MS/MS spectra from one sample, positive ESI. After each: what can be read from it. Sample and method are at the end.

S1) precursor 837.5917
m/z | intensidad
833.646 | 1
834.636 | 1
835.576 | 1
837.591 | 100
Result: Tentative composition C42H86NaO14+. Another ion of the same compound would help confirm this. Retention 7.6 min.

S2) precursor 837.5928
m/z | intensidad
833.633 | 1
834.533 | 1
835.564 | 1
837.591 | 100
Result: Tentative composition C42H86NaO14+. Another ion of the same compound would help confirm this. Retention 7.6 min.

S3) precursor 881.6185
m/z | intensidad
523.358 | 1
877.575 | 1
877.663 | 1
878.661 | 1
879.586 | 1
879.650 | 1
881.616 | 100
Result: Tentative composition C44H90NaO15+. Another ion of the same compound would help confirm this. Retention 7.6 min.

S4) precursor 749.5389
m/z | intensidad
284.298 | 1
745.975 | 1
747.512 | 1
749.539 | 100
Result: Tentative composition C38H78NaO12+. Another ion of the same compound would help confirm this. Retention 7.6 min.

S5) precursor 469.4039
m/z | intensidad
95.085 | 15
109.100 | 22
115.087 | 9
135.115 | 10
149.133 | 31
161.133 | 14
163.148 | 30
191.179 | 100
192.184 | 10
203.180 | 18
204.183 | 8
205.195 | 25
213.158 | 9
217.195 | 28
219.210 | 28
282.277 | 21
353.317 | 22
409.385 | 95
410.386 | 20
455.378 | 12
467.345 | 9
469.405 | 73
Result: Ion C32H53O2+, likely [M+H]+ of C32H52O2; structure open. Likely class: Prenol lipids. Retention 7.6 min.
Annotated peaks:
- 469.405 = C32H53O2+ precursor
- 219.210 = C16H27+
- 217.195 = C16H25+
- 205.195 = C15H25+
- 203.180 = C15H23+
- 191.179 = C14H23+
- 163.148 = C12H19+
- 161.133 = C12H17+
- 149.133 = C11H17+
- 95.085 = C7H11+
Chance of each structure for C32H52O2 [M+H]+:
- beta-amyrin acetate, CC(=O)OC1CCC2(C)C(CCC3(C)C2CC=C2C4CC(C)(C)CCC4(C)CCC23C)C1(C)C (7%)
- CC(=O)OC1CCC2(C)C(CCC3(C)C2CC=C2C4C(C)C(C)CCC4(C)CCC23C)C1(C)C (7%)
- none of these (86%)

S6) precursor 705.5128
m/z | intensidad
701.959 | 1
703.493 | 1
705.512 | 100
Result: Tentative composition C36H74NaO11+. Another ion of the same compound would help confirm this. Retention 7.6 min.

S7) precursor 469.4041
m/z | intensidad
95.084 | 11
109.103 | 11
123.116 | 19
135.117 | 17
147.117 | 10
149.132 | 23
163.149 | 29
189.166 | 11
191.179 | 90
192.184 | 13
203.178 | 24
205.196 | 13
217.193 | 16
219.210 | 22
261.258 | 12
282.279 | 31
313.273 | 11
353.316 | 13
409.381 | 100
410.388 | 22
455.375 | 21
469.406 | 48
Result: Composition C32H53O2+; not identified further. Likely class: Prenol lipids. This scan alone may not settle the call. Retention 7.7 min.
Annotated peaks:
- 469.406 = C32H53O2+ precursor
- 409.381 = C30H49+ (C2H4O2 lost)
- 261.258 = C19H33+
- 219.210 = C16H27+
- 203.178 = C15H23+
- 191.179 = C14H23+
- 149.132 = C11H17+
- 147.117 = C11H15+
- 135.117 = C10H15+
- 123.116 = C9H15+
Chance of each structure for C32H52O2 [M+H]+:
- beta-amyrin acetate, CC(=O)OC1CCC2(C)C(CCC3(C)C2CC=C2C4CC(C)(C)CCC4(C)CCC23C)C1(C)C (6%)
- CC(=O)OC1CCC2(C)C(CCC3(C)C2CC=C2C4C(C)C(C)CCC4(C)CCC23C)C1(C)C (6%)
- none of these (88%)

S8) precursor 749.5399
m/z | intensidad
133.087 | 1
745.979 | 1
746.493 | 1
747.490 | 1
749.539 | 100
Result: Tentative composition C38H78NaO12+. Another ion of the same compound would help confirm this. Retention 7.7 min.

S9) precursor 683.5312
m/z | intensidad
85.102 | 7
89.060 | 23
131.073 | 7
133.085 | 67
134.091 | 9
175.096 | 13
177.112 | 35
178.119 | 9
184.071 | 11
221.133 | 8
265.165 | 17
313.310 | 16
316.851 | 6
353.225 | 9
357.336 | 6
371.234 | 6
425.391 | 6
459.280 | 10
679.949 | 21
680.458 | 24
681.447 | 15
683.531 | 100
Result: Ion C36H75O11+, likely [M+H]+ of C36H74O11; structure open. Retention 7.7 min.
Annotated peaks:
- 683.531 = C36H75O11+ precursor
- 459.280 = C20H43O11+
- 357.336 = C22H45O3+
- 313.310 = C20H41O2+
- 265.165 = C12H25O6+
- 221.133 = C17H17+
- 177.112 = C8H17O4+
- 175.096 = C8H15O4+
- 133.085 = C6H13O3+
- 89.060 = C4H9O2+
Chance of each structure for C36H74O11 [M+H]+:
- CCCCCCCCCCCCCCCCOCCOCCOCCOCCOCCOCCOCCOCCOCCOCCO (49%)
- none of these (51%)

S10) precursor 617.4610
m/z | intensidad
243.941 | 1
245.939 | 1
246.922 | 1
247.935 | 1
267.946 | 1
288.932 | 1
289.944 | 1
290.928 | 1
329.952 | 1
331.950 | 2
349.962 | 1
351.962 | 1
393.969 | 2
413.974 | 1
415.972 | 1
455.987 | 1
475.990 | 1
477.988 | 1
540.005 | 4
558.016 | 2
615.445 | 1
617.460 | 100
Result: Tentative composition C32H66NaO9+. Another ion of the same compound would help confirm this. Retention 7.7 min.

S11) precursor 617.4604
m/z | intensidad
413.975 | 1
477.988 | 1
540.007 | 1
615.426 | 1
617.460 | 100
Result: Tentative composition C32H66NaO9+. Another ion of the same compound would help confirm this. Retention 7.7 min.

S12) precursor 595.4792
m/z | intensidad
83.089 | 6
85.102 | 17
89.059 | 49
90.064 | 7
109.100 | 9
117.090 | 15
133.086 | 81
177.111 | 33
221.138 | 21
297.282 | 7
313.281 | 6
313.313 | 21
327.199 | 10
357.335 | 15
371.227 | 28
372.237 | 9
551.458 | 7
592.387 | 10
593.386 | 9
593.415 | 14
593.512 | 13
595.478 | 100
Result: Ion C32H67O9+, likely [M+H]+ of C32H66O9; structure open. This scan alone may not settle the call. Retention 7.7 min.
Annotated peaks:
- 595.478 = C32H67O9+ precursor
- 371.227 = C16H35O9+
- 357.335 = C22H45O3+
- 117.090 = C6H13O2+
- 109.100 = C8H13+
- 85.102 = C6H13+
Chance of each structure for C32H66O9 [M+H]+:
- CCCCCCCCCCCCCCCCOCCOCCOCCOCCOCCOCCOCCOCCO (31%)
- CC(C)(C)OCCCCCCCCCCCCCCOCCOCCOCCOCCOCCOCCOCCO (4%)
- none of these (65%)

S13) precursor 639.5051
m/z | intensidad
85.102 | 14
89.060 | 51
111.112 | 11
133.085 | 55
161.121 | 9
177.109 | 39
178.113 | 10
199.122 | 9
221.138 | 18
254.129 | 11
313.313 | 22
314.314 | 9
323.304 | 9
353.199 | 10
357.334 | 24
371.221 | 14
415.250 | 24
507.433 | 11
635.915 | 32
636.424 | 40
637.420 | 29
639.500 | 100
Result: Tentative composition C34H71O10+. Retention 7.7 min.

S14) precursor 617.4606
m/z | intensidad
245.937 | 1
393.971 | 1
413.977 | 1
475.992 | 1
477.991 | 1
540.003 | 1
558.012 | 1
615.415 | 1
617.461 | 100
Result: Tentative composition C32H66NaO9+. Another ion of the same compound would help confirm this. Retention 7.7 min.

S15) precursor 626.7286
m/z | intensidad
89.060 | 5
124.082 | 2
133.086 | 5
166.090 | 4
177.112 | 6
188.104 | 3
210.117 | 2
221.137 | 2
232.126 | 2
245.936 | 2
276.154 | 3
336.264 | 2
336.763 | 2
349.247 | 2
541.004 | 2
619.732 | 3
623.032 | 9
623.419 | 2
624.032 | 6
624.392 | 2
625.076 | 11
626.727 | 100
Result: Low-mass fragments fit 133.086 C6H13O3+, 89.060 C4H9O2+. No formula scored well. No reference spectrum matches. Retention 7.8 min.
